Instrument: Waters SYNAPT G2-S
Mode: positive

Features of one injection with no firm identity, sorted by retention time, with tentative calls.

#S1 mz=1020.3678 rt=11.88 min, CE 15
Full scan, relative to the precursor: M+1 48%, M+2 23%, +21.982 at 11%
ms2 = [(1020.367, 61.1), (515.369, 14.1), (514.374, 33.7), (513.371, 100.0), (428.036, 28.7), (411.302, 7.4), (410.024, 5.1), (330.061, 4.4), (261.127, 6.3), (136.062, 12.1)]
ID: Tentatively 2-methylhexadecanoyl-CoA, CCCCCCCCCCCCCCC(C)C(=O)SCCNC(=O)CCNC(=O)C(O)C(C)(C)COP(=O)(O)OP(=O)(O)OCC1OC(n2cnc3c(N)ncnc32)C(O)C1OP(=O)(O)O or a related isomer (C38H68N7O17P3S, [M+H]+). Likely class: Fatty Acyls.

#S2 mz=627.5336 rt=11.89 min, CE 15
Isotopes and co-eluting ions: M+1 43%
ms2 = [(627.534, 100.0, "C41H71O4+ (precursor)"), (491.319, 11.2), (489.320, 15.7), (342.309, 10.1), (341.312, 20.0), (341.306, 47.9, "C21H41O3+"), (340.297, 10.1), (211.149, 11.1, "C16H19+"), (95.086, 10.9, "C7H11+"), (91.053, 11.0, "C7H7+")]
ID: Ion formula probably C41H71O4+. A better scan would help confirm this.

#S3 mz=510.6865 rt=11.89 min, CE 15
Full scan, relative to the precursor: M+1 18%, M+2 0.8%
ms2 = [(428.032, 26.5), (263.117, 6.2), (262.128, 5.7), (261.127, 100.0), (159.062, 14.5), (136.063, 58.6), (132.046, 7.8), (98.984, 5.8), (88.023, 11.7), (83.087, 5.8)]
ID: Reads as multiply charged ion. Another ion of the same compound would help confirm this.

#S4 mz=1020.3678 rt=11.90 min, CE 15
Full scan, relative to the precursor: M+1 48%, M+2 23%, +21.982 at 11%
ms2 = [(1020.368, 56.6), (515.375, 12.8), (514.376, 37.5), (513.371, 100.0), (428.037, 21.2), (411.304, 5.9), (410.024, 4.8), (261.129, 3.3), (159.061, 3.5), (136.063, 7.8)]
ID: Tentatively 2-methylhexadecanoyl-CoA, CCCCCCCCCCCCCCC(C)C(=O)SCCNC(=O)CCNC(=O)C(O)C(C)(C)COP(=O)(O)OP(=O)(O)OCC1OC(n2cnc3c(N)ncnc32)C(O)C1OP(=O)(O)O or a related isomer (C38H68N7O17P3S, [M+H]+). Likely class: Fatty Acyls.

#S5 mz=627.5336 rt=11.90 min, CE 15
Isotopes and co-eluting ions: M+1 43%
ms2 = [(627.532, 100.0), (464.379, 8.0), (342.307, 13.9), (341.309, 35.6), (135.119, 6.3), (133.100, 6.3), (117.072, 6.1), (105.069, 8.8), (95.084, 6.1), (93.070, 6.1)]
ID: Ion formula probably C41H71O4+.

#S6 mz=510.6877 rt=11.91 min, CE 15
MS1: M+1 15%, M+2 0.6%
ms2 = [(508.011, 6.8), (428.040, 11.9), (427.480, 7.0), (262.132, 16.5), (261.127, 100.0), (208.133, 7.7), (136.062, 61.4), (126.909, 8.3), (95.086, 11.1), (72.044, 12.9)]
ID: Reads as multiply charged ion. Another ion of the same compound would help confirm this.

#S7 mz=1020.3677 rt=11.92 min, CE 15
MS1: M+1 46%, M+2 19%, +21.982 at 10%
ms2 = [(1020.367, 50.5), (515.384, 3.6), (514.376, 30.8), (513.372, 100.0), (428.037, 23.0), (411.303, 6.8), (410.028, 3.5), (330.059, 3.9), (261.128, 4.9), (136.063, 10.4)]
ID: Tentatively 2-methylhexadecanoyl-CoA, CCCCCCCCCCCCCCC(C)C(=O)SCCNC(=O)CCNC(=O)C(O)C(C)(C)COP(=O)(O)OP(=O)(O)OCC1OC(n2cnc3c(N)ncnc32)C(O)C1OP(=O)(O)O or a related isomer (C38H68N7O17P3S, [M+H]+). Likely class: Fatty Acyls.

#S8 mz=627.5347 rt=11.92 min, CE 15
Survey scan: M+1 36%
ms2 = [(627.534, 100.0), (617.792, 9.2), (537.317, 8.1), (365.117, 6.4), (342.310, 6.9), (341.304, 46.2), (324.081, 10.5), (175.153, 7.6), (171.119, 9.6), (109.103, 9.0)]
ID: Ion formula probably C41H71O4+. A better scan would help confirm this.

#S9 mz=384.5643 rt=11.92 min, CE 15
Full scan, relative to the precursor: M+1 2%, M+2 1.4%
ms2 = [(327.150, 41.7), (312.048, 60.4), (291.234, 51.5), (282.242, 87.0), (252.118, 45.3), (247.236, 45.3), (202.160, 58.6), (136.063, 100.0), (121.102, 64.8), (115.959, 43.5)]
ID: Unassigned.

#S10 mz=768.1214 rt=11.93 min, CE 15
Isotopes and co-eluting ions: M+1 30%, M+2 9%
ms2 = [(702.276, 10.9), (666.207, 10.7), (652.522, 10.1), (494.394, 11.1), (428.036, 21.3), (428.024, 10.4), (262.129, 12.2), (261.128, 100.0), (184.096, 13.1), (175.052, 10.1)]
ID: [M+H]+ of C21H36N7O16P3S, probably Coenzyme a, CC(C)(COP(=O)(O)OP(=O)(O)OCC1OC(n2cnc3c(N)ncnc32)C(O)C1OP(=O)(O)O)C(O)C(=O)NCCC(=O)NCCS. Likely class: Purine nucleotides.
Chance of each structure for C21H36N7O16P3S [M+H]+: Coenzyme a, CC(C)(COP(=O)(O)OP(=O)(O)OCC1OC(n2cnc3c(N)ncnc32)C(O)C1OP(=O)(O)O)C(O)C(=O)NCCC(=O)NCCS (0.78); CC(C)(COP(=O)(O)OP(=O)(O)OCC1OC(n2cnc3c(N)ncnc32)C(OP(=O)(O)O)C1O)C(O)C(=O)NCCC(=O)NCCS (0.09); CC(C)(COP(=O)(OCC1OC(n2cnc3c(N)ncnc32)C(O)C1OP(=O)(O)O)OP(=O)(O)O)C(O)C(=O)NCCC(=O)NCCS (0.07); CC(C)(CC(O)C(=O)NCCC(=O)NCCS)OP(=O)(O)OP(=O)(O)OCC1OC(n2cnc3c(N)ncnc32)C(O)C1OP(=O)(O)O (0.05); none of these (0.01)

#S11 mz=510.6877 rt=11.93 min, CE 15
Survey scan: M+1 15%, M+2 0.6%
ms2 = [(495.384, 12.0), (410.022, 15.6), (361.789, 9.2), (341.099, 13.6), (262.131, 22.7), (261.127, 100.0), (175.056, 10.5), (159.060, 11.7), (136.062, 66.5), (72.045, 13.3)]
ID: No confident match or formula.

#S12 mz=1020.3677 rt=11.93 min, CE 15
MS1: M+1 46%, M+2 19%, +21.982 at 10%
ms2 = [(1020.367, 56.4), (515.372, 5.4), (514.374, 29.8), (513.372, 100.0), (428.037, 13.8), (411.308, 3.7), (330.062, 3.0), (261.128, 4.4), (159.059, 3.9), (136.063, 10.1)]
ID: Tentatively 2-methylhexadecanoyl-CoA, CCCCCCCCCCCCCCC(C)C(=O)SCCNC(=O)CCNC(=O)C(O)C(C)(C)COP(=O)(O)OP(=O)(O)OCC1OC(n2cnc3c(N)ncnc32)C(O)C1OP(=O)(O)O or a related isomer (C38H68N7O17P3S, [M+H]+).

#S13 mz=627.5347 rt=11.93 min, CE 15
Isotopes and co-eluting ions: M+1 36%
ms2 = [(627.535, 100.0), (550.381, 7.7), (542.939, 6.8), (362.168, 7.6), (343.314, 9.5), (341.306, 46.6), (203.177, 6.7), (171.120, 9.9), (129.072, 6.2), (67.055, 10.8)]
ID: Ion formula probably C41H71O4+. A better scan would help confirm this.

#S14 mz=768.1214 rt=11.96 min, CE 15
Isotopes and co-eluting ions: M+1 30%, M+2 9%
ms2 = [(768.126, 15.2, "C21H37N7O16P3S+ (precursor)"), (578.512, 8.3), (568.393, 9.0), (467.377, 8.3), (262.132, 16.1), (261.128, 100.0), (160.061, 8.5), (136.063, 15.3), (114.038, 7.7, "C5H8NS+"), (89.061, 7.7, "C4H9O2+")]
ID: [M+H]+ of C21H36N7O16P3S; best candidate, uncertain: Coenzyme a, CC(C)(COP(=O)(O)OP(=O)(O)OCC1OC(n2cnc3c(N)ncnc32)C(O)C1OP(=O)(O)O)C(O)C(=O)NCCC(=O)NCCS. Likely class: Purine nucleotides.
Chance of each structure for C21H36N7O16P3S [M+H]+: Coenzyme a, CC(C)(COP(=O)(O)OP(=O)(O)OCC1OC(n2cnc3c(N)ncnc32)C(O)C1OP(=O)(O)O)C(O)C(=O)NCCC(=O)NCCS (0.56); CC(C)(COP(=O)(O)OP(=O)(O)OCC1OC(n2cnc3c(N)ncnc32)C(OP(=O)(O)O)C1O)C(O)C(=O)NCCC(=O)NCCS (0.19); CC(C)(CC(O)C(=O)NCCC(=O)NCCS)OP(=O)(O)OP(=O)(O)OCC1OC(n2cnc3c(N)ncnc32)C(O)C1OP(=O)(O)O (0.12); CC(C)(COP(=O)(OCC1OC(n2cnc3c(N)ncnc32)C(O)C1OP(=O)(O)O)OP(=O)(O)O)C(O)C(=O)NCCC(=O)NCCS (0.05); none of these (0.08)

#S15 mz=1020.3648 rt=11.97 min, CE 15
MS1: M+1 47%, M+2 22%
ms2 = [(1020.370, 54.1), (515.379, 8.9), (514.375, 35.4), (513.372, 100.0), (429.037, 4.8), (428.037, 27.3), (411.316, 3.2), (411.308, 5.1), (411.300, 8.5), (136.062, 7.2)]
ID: Tentatively 2-methylhexadecanoyl-CoA, CCCCCCCCCCCCCCC(C)C(=O)SCCNC(=O)CCNC(=O)C(O)C(C)(C)COP(=O)(O)OP(=O)(O)OCC1OC(n2cnc3c(N)ncnc32)C(O)C1OP(=O)(O)O or a related isomer (C38H68N7O17P3S, [M+H]+).

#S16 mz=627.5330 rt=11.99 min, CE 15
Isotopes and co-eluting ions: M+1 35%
ms2 = [(627.533, 100.0, "C41H71O4+ (precursor)"), (623.911, 8.5), (343.318, 8.2, "C21H43O3+"), (342.312, 9.3), (341.305, 97.2, "C21H41O3+"), (200.153, 11.1), (121.105, 16.9), (95.087, 9.3), (92.058, 11.1), (91.056, 16.3, "C7H7+")]
ID: Ion formula probably C41H71O4+.

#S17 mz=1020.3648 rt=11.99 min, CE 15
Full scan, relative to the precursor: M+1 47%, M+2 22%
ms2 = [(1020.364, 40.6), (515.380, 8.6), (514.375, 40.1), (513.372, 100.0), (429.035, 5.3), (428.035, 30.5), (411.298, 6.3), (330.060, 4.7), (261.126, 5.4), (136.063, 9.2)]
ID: Tentatively 2-methylhexadecanoyl-CoA, CCCCCCCCCCCCCCC(C)C(=O)SCCNC(=O)CCNC(=O)C(O)C(C)(C)COP(=O)(O)OP(=O)(O)OCC1OC(n2cnc3c(N)ncnc32)C(O)C1OP(=O)(O)O or a related isomer (C38H68N7O17P3S, [M+H]+). Likely class: Fatty Acyls.

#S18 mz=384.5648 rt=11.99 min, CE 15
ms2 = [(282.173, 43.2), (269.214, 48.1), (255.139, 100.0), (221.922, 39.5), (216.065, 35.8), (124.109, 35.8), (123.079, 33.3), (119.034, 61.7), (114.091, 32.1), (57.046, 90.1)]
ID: Reads as multiply charged ion. Another ion of the same compound would help confirm this. The spectrum may be mixed.

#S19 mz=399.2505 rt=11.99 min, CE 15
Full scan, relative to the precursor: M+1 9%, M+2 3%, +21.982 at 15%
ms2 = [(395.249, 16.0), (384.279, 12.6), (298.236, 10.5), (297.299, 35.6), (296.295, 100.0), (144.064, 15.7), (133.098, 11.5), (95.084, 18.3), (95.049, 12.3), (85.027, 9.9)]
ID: Ion formula probably C18H40O7P+. A better scan would help confirm this.

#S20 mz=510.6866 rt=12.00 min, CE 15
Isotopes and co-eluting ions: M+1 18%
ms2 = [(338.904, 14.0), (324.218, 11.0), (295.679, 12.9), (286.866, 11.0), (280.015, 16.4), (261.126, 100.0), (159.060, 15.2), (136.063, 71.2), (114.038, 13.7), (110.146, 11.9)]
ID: Unknown.

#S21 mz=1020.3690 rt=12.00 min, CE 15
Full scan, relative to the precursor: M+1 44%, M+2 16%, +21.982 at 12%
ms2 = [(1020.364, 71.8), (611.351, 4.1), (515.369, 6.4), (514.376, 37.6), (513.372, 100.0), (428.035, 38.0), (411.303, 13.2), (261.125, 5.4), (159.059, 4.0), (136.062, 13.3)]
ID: Tentatively 2-methylhexadecanoyl-CoA, CCCCCCCCCCCCCCC(C)C(=O)SCCNC(=O)CCNC(=O)C(O)C(C)(C)COP(=O)(O)OP(=O)(O)OCC1OC(n2cnc3c(N)ncnc32)C(O)C1OP(=O)(O)O or a related isomer (C38H68N7O17P3S, [M+H]+). Likely class: Fatty Acyls.

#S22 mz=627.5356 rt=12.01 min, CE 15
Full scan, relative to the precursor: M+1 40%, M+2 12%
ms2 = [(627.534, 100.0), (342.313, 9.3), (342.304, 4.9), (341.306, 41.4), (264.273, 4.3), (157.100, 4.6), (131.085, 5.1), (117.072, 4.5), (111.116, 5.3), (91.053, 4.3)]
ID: Unassigned.

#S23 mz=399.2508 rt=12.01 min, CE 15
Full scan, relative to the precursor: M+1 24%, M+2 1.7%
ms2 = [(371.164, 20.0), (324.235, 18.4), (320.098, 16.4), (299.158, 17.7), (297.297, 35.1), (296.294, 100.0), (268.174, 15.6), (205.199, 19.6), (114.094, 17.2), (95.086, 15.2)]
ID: Ion formula probably C18H40O7P+. A better scan would help confirm this. Some main peaks are unassigned, so the spectrum may be mixed.

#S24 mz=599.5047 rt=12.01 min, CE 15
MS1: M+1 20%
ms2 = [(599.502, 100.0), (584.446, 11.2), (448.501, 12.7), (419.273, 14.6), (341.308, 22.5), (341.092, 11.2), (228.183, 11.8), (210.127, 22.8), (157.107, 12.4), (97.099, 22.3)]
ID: Ion formula probably C37H68NaO4+. Another ion of the same compound would help confirm this.

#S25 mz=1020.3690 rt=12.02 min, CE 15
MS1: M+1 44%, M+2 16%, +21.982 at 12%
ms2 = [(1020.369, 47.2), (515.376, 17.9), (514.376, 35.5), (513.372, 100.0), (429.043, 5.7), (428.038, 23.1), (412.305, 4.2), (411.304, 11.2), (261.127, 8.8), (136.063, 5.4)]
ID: Tentatively 2-methylhexadecanoyl-CoA, CCCCCCCCCCCCCCC(C)C(=O)SCCNC(=O)CCNC(=O)C(O)C(C)(C)COP(=O)(O)OP(=O)(O)OCC1OC(n2cnc3c(N)ncnc32)C(O)C1OP(=O)(O)O or a related isomer (C38H68N7O17P3S, [M+H]+). Likely class: Fatty Acyls.

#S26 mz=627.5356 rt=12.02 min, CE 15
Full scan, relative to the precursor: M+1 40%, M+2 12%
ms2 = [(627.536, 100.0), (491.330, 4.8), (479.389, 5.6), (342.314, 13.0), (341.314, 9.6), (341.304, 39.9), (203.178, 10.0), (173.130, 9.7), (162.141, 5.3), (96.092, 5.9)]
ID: No annotation.

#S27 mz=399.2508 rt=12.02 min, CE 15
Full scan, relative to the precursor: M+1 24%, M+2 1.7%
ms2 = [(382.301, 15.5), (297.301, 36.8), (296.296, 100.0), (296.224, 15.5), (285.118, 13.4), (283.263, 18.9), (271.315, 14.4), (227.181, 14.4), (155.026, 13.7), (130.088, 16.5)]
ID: Ion formula probably C18H40O7P+. A better scan would help confirm this. Some main peaks are unassigned, so the spectrum may be mixed.

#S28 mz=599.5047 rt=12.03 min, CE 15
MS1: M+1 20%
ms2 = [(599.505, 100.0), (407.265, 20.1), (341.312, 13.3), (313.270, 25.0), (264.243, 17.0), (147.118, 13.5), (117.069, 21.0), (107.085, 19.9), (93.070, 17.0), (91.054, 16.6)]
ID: Ion formula probably C37H68NaO4+. Another ion of the same compound would help confirm this.

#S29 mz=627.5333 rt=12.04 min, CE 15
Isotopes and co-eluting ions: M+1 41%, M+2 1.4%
ms2 = [(627.536, 100.0, "C41H71O4+ (precursor)"), (507.859, 4.9), (489.321, 5.8), (419.844, 6.9), (413.394, 5.7, "C26H53O3+"), (342.310, 11.9), (341.312, 8.2), (341.305, 30.8, "C21H41O3+"), (95.084, 5.7, "C7H11+"), (91.054, 8.9, "C7H7+")]
ID: Ion formula probably C41H71O4+.

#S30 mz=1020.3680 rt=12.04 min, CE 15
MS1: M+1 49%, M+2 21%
ms2 = [(1020.369, 56.0, "C38H69N7O17P3S+ (precursor)"), (515.377, 2.3), (514.376, 32.0), (513.372, 100.0), (428.038, 33.6), (412.309, 2.4), (411.305, 13.1), (261.126, 5.2), (142.088, 5.0, "C7H12NO2+"), (136.062, 11.5)]
ID: Tentatively 2-methylhexadecanoyl-CoA, CCCCCCCCCCCCCCC(C)C(=O)SCCNC(=O)CCNC(=O)C(O)C(C)(C)COP(=O)(O)OP(=O)(O)OCC1OC(n2cnc3c(N)ncnc32)C(O)C1OP(=O)(O)O or a related isomer (C38H68N7O17P3S, [M+H]+). Likely class: Fatty Acyls.

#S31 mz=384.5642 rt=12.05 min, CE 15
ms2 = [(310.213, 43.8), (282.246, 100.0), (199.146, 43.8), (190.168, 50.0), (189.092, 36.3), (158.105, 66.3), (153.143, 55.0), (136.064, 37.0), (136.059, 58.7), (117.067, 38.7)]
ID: Reads as multiply charged ion. Another ion of the same compound would help confirm this.

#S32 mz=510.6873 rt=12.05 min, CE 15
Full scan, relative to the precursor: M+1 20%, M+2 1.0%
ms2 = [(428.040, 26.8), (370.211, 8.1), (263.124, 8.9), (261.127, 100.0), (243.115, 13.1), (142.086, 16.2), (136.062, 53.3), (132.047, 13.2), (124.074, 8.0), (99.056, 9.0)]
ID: No annotation.

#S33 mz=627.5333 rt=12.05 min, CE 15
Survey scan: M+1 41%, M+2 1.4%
ms2 = [(627.535, 100.0, "C41H71O4+ (precursor)"), (489.331, 4.9), (483.357, 5.3), (342.310, 15.0), (341.306, 46.7, "C21H41O3+"), (268.943, 5.5), (151.151, 7.0), (134.107, 6.0), (105.069, 4.9, "C8H9+"), (93.069, 4.9, "C7H9+")]
ID: Ion formula probably C41H71O4+.

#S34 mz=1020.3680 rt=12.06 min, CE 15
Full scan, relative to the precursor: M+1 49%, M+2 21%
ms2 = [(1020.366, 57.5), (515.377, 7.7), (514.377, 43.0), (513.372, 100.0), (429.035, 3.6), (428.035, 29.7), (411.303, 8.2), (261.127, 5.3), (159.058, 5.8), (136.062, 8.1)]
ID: Tentatively 2-methylhexadecanoyl-CoA, CCCCCCCCCCCCCCC(C)C(=O)SCCNC(=O)CCNC(=O)C(O)C(C)(C)COP(=O)(O)OP(=O)(O)OCC1OC(n2cnc3c(N)ncnc32)C(O)C1OP(=O)(O)O or a related isomer (C38H68N7O17P3S, [M+H]+). Likely class: Fatty Acyls.
